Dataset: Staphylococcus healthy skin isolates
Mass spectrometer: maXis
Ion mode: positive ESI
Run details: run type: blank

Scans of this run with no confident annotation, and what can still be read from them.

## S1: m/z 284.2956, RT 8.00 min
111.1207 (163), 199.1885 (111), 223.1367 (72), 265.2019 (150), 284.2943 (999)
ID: Tentative composition C18H38NO+.

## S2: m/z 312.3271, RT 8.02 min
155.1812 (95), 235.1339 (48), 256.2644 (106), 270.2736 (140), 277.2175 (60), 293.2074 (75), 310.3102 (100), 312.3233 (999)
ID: Tentative composition C20H42NO+. A better scan would help confirm this.

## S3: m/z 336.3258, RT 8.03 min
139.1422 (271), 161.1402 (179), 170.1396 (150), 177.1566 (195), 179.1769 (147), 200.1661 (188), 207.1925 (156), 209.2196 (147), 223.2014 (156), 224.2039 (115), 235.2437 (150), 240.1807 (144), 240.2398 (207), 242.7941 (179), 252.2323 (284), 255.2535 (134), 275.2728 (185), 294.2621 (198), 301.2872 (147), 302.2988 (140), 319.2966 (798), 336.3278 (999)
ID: Tentative composition C22H42NO+.

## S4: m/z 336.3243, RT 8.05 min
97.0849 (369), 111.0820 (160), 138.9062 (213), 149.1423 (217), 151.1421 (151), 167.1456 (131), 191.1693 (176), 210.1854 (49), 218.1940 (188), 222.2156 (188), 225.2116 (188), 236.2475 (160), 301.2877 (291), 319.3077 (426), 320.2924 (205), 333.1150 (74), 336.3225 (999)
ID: Tentative composition C22H42NO+. A better scan would help confirm this. Much of the strong signal is not assigned to this ion.

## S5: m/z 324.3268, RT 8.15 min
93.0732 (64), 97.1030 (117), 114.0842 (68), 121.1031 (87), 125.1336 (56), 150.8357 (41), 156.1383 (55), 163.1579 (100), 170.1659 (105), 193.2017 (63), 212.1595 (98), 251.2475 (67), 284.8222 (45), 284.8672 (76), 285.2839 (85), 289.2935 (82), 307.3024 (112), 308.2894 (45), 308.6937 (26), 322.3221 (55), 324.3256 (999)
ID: Tentative composition C21H42NO+. A better scan would help confirm this.

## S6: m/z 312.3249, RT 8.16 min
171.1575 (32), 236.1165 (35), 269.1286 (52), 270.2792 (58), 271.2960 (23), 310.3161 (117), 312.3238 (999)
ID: Tentative composition C20H42NO+. A better scan would help confirm this.

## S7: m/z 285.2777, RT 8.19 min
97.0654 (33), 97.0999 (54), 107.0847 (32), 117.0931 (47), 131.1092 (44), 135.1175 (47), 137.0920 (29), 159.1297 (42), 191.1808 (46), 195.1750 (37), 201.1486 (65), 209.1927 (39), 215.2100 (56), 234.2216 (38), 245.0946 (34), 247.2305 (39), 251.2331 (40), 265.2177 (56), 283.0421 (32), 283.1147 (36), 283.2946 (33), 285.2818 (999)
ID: Composition C18H37O2+; not identified further. A better scan would help confirm this.

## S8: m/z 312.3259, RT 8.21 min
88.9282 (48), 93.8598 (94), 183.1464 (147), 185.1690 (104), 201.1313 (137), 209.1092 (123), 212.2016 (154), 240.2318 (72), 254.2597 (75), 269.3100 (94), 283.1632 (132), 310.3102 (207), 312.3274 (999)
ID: Tentative composition C20H42NO+. A better scan would help confirm this.

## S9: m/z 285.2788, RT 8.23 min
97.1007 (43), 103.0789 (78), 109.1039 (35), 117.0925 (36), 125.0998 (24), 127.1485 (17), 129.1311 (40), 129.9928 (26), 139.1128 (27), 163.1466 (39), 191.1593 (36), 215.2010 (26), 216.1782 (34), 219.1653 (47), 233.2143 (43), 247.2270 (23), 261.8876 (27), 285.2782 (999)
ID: Composition C18H37O2+; not identified further. A better scan would help confirm this.

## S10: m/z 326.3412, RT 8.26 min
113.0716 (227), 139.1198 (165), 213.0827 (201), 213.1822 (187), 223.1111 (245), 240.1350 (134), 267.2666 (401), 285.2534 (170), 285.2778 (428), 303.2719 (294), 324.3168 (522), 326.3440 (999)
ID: Tentative composition C21H44NO+. A better scan would help confirm this. Much of the strong signal is not assigned to this ion.

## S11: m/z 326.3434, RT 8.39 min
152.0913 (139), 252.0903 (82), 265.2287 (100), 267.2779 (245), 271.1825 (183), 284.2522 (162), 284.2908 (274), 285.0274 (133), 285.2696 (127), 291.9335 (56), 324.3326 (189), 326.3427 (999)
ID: Tentative composition C21H44NO+. A better scan would help confirm this.

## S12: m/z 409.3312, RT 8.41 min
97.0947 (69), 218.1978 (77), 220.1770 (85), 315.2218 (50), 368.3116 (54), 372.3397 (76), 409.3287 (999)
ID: Composition C23H46NaO4+; not identified further. Another ion of the same compound would help confirm this.

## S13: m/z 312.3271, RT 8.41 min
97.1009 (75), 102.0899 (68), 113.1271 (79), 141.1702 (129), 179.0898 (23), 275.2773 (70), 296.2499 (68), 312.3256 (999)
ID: Tentative composition C20H42NO+. A better scan would help confirm this.

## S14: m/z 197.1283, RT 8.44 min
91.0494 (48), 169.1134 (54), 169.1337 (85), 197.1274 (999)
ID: Ion C10H17N2O2+, likely [M+H]+ of C10H16N2O2; structure open. (p = 0.71).
Fragment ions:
  197.1274 C10H17N2O2+ precursor
  169.1337 C9H17N2O+
  91.0494 C2H7N2O2+

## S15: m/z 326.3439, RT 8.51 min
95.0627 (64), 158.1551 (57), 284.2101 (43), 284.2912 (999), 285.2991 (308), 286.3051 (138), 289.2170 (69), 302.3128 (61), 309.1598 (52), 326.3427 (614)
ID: Tentative composition C21H44NO+. (p = 0.79).
Candidates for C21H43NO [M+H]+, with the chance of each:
  N-propan-2-yloctadecanamide, CCCCCCCCCCCCCCCCCC(=O)NC(C)C 0.08
  16-methyl-N-propan-2-ylheptadecanamide, CC(C)CCCCCCCCCCCCCCC(=O)NC(C)C 0.05
  not listed 0.87
Fragment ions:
  326.3427 C21H44NO+ precursor
  284.2912 C18H38NO+
  158.1551 C9H20NO+
